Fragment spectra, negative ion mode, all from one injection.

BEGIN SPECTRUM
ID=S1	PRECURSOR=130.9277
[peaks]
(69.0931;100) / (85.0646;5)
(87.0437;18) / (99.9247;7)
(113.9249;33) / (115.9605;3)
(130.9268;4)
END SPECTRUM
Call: Likely inorganic or metal-containing ion. This scan alone may not settle the call. Estimated probability 0.78. The spectrum may be mixed. RT 1148 s. Collision energy 21.5.

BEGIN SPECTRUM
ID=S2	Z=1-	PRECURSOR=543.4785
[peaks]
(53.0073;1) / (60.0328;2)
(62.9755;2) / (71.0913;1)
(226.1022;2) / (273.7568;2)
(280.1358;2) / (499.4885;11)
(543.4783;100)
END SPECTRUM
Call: Best ion formula, uncertain: C36H63O3-. RT 1148 s. Collision energy 21.5.

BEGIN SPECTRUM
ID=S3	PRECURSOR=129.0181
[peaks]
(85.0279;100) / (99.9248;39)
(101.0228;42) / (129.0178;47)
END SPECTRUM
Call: Likely inorganic or metal-containing ion. This scan alone may not settle the call. Estimated probability 0.78. The spectrum may be mixed. RT 1147 s. Collision energy 21.5.

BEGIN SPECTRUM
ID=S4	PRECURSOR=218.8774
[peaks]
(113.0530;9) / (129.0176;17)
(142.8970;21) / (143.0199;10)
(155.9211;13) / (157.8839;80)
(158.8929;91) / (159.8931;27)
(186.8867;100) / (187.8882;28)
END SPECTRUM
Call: Likely inorganic or metal-containing ion. Estimated probability 0.80. RT 1147 s. Collision energy 21.5.

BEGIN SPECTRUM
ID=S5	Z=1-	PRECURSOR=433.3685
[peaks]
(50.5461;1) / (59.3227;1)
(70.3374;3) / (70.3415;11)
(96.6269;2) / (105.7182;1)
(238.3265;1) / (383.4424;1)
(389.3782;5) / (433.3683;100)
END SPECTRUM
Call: The ion is C28H49O3-. This scan alone may not settle the call. RT 1147 s. Collision energy 21.5.

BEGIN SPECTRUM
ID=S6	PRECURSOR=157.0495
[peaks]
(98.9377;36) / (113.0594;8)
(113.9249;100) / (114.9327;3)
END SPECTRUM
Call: Likely inorganic or metal-containing ion. Estimated probability 0.80. The spectrum may be mixed. RT 1147 s. Collision energy 21.5.

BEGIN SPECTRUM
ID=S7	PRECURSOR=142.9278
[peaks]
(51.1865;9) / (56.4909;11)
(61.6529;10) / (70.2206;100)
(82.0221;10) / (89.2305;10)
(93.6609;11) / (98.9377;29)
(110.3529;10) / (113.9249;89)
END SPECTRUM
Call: Likely inorganic or metal-containing ion. This scan alone may not settle the call. Estimated probability 0.78. RT 1149 s. Collision energy 21.5.

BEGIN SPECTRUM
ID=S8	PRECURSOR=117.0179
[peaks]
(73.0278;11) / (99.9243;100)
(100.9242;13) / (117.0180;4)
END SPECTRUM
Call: Likely inorganic or metal-containing ion. Estimated probability 0.80. The spectrum may be mixed. RT 1146 s. Collision energy 21.5.

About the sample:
Organism: Solanum lycopersicum
Mass spectrometer: Thermo Q Exactive Plus Orbitrap
Preparation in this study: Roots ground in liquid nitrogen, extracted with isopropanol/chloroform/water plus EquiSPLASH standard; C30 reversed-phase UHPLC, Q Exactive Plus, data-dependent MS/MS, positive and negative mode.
Sample: treatment: hypoxia (48 h waterlogging); material: roots; extract: isopropanol/chloroform/methanol lipid extraction; method: C30 reversed phase, negative mode; strain: Moneymaker
Title: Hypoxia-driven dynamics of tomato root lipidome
